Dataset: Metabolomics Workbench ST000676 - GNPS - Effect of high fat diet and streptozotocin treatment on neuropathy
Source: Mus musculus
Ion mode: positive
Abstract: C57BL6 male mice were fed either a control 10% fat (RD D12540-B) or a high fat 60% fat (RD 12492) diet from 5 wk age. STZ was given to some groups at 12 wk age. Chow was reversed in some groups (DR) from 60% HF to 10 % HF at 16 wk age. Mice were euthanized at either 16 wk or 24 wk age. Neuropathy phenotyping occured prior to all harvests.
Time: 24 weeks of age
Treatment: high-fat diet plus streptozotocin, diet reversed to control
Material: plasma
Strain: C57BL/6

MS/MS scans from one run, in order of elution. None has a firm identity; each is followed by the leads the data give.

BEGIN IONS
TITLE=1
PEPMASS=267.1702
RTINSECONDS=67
98.984 100 H4O4P+ (loss of C12H24)
267.171 55 precursor
211.108 33 C8H20O4P+ from *OP(=O)(OCCCC)OCCCC
155.045 26 C4H12O4P+ (loss of C8H16)
164.954 14
133.066 5
249.195 5
237.142 4
80.973 3
249.220 3
250.184 2
232.086 2
225.146 2
189.130 2
59.064 2
163.141 2
END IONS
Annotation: Likely Tributyl phosphate, CCCCOP(=O)(OCCCC)OCCCC (C12H27O4P, [M+H]+). Class: Organic phosphoric acids and derivatives.
Possible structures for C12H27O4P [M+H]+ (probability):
  Tributyl phosphate, CCCCOP(=O)(OCCCC)OCCCC 76%
  Triisobutyl phosphate, CC(C)COP(=O)(OCC(C)C)OCC(C)C 6%
  other 18%

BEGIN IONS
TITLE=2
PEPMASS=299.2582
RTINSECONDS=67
281.248 100 C18H33O2+ (loss of H2O)
299.260 50 precursor
187.000 33
130.939 29
263.240 26
253.253 20 C17H33O+ (loss of CH2O2)
243.065 12
81.071 11 C6H9+
121.099 11
245.229 10
96.950 7
57.072 7
69.073 7
141.125 7
95.087 6
123.117 6 C9H15+ (loss of C9H20O3)
163.148 6 C12H19+ (loss of C6H16O3)
97.102 6 C7H13+
55.055 5 C4H7+
83.088 5
175.144 5
111.116 4 C8H15+ (loss of C10H20O3)
67.054 4 C5H7+
257.159 4
153.007 4
235.236 4
151.147 4 C11H19+ (loss of C7H16O3)
109.106 4
165.119 4
257.967 4
127.111 4
155.146 4
135.116 4
71.086 4
107.085 3
151.022 3
END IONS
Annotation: Likely formula C18H34O3 ([M+H]+, ion C18H35O3+). This scan alone may not settle the call.
Possible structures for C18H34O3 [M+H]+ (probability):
  10-Oxooctadecanoic acid, CCCCCCCCC(=O)CCCCCCCCC(=O)O 12%
  12-Oxooctadecanoic acid, CCCCCCC(=O)CCCCCCCCCCC(=O)O 6%
  4-Oxooctadecanoic acid, CCCCCCCCCCCCCCC(=O)CCC(=O)O 3%
  other 79%

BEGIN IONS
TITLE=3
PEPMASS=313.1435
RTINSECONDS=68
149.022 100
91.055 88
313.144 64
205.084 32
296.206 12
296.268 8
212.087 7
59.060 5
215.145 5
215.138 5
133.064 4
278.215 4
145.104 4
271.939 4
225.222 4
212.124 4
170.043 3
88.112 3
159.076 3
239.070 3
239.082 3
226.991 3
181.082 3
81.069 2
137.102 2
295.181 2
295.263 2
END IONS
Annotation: Fragments with one fitting formula: 91.055 C7H7+, 59.060 C2H7N2+. Commonly read as 91.055 (benzyl or tropylium), though other structures fit. No formula scored well. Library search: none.

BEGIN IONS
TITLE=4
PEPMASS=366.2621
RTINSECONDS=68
88.112 100 C5H14N+
366.267 39
279.091 6
349.182 4
88.078 3
265.149 3
349.292 2
END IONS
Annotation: Best ion formula, uncertain: C19H37NNaO4+. Another ion of the same compound would help confirm this.

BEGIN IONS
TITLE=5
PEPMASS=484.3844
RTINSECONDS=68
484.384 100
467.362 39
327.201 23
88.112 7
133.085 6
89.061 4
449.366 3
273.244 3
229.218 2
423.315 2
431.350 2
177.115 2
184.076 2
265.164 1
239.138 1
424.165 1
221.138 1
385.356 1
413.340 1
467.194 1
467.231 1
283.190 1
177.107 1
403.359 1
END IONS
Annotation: Composition C24H54NO8+; not identified further.

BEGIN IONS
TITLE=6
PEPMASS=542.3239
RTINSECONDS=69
542.323 100 precursor
483.249 37 C23H41NaO7P+ (loss of C3H9N)
337.275 11
146.981 9 C2H5NaO4P+
184.073 8
524.316 3
359.257 3
104.107 2 C5H14NO+
86.097 1
540.599 1
END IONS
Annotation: Likely formula C26H50NO7P ([M+Na]+, ion C26H50NNaO7P+).

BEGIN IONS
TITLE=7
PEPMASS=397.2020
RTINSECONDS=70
397.202 100 precursor
263.128 32 C15H19O4+ (loss of C9H10O)
135.080 27 C9H11O+
207.101 24 C12H15O3+ (loss of C12H14O2)
119.085 22 C9H11+
133.064 14 C9H9O+
107.086 8 C8H11+
199.111 6 C14H15O+ (loss of C10H14O4)
149.096 4 C10H13O+
101.024 4 C4H5O3+
145.100 4 C11H13+
171.116 3 C13H15+
129.054 3 C6H9O3+
157.100 3 C12H13+
133.100 3 C10H13+
217.122 3 C14H17O2+ (loss of C10H12O3)
161.097 3 C11H13O+
173.096 2 C12H13O+
95.049 2 C6H7O+
111.044 2 C6H7O2+
83.050 2 C5H7O+
156.093 2
69.035 1
105.071 1 C8H9+
113.060 1 C6H9O2+
337.206 1
91.055 1
380.315 1
143.085 1
142.078 1
57.036 1
END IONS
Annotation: Best ion formula, uncertain: C24H29O5+.
Possible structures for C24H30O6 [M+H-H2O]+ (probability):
  Dimethyldibenzylidene sorbitol, Cc1ccc(C2OC3COC(c4ccc(C)c(C)c4)OC3C(C(O)CO)O2)cc1C 10%
  Cc1cc(C)cc(C2OC3COC(c4cc(C)cc(C)c4)OC3C(C(O)CO)O2)c1 3%
  other 87%

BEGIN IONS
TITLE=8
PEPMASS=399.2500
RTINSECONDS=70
399.249 100 precursor
299.163 34 C12H28O6P+ (loss of C6H12O)
199.070 21
119.086 12 C9H11+
265.131 10
85.028 9 C4H5O2+
338.968 8
264.127 8
135.079 7 C9H11O+
208.103 5
136.084 5
207.103 5 C12H15O3+ (loss of C6H25O4P)
120.091 4
209.108 4
133.064 4 C9H9O+
101.097 4
343.132 3
107.084 3 C8H11+
86.034 3
101.025 3
382.209 3
143.010 3 C2H8O5P+
381.320 2
340.264 2
256.959 2
149.097 2 C10H13O+
157.100 2 C12H13+
145.102 2 C11H13+
137.089 2
133.100 2 C10H13+
139.108 2
171.119 2
55.059 2
219.139 2 C14H19O2+ (loss of C4H21O5P)
284.209 2
130.065 2
END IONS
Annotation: Tentatively Tri(butoxyethyl)phosphate, CCCCOCCOP(=O)(OCCOCCCC)OCCOCCCC or a related isomer (C18H39O7P, [M+H]+). Class: Organic phosphoric acids and derivatives.
Possible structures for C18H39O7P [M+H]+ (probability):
  Tri(butoxyethyl)phosphate, CCCCOCCOP(=O)(OCCOCCCC)OCCOCCCC 69%
  tris[1-(2-methylpropoxy)ethyl] phosphate, CC(C)COC(C)OP(=O)(OC(C)OCC(C)C)OC(C)OCC(C)C 4%
  other 27%

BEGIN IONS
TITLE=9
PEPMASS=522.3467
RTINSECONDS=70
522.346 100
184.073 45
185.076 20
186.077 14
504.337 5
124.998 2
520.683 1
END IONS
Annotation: Probably LPC 18:2, C26H50NO7P, as [M+H]+. What was isolated is the M+2 isotope of that ion.

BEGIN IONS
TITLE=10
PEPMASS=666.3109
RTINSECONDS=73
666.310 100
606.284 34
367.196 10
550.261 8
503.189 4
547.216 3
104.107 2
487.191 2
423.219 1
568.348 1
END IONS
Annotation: Precursor loses C2H4O2 to 606.284. Fragments with one fitting formula: 104.107 C5H14NO+. No formula scored well. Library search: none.

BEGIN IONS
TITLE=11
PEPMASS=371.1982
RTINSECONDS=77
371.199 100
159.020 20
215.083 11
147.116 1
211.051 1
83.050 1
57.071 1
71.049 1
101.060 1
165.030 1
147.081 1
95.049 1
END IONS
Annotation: Reads as metal adduct ion.

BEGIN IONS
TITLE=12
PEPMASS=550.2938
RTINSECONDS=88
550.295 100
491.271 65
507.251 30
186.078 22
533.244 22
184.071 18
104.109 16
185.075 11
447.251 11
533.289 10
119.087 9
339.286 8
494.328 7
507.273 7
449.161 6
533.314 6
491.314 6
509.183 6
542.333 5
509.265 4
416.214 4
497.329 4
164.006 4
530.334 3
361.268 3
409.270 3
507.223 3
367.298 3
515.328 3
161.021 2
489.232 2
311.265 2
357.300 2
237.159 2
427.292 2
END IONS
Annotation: Best ion formula, uncertain: C27H46NNaO7P+. Another ion of the same compound would help confirm this.

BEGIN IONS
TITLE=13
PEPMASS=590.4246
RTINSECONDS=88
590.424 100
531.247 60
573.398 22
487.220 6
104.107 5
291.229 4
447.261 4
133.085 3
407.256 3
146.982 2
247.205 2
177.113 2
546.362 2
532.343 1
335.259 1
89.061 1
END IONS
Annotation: Composition C31H60NO9+; not identified further.

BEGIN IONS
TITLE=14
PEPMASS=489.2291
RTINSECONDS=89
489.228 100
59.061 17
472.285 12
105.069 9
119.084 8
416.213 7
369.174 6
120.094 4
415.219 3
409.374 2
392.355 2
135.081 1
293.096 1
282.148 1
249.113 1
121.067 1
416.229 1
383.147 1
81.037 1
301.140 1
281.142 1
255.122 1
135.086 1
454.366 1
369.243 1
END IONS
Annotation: Fragments with one fitting formula: 105.069 C8H9+, 59.061 C2H7N2+. No formula scored well. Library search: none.

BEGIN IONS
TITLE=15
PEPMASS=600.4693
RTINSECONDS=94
600.469 100 precursor
415.254 37 C18H39O10+ (loss of C12H27N)
518.323 14
133.086 9 C6H13O3+
583.441 7 C30H63O10+ (loss of NH3)
459.248 6
177.111 5 C8H17O4+
89.060 4 C4H9O2+
437.206 3
371.228 2 C16H35O9+
540.303 2
221.139 2 C10H21O5+
327.202 1
598.558 1
265.166 1
309.188 1
END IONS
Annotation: Tentatively Polidocanol, CCCCCCCCCCCCOCCOCCOCCOCCOCCOCCOCCOCCOCCO or a related isomer (C30H62O10, [M+NH4]+). Class: Organooxygen compounds.
Possible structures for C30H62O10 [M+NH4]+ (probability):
  Polidocanol, CCCCCCCCCCCCOCCOCCOCCOCCOCCOCCOCCOCCOCCO 66%
  CCCCCCCCCCC(C)OCCOCCOCCOCCOCCOCCOCCOCCOCCO (in silico) 3%
  other 31%

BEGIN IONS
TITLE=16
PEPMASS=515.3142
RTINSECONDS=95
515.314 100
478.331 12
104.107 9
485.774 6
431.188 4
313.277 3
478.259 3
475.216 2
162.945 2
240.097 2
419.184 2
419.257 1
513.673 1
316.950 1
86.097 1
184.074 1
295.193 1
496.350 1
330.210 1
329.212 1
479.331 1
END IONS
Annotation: Fragments with one fitting formula: 104.107 C5H14NO+, 86.097 C5H12N+. Commonly read as 104.107 (choline), though other structures fit. No formula scored well. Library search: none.
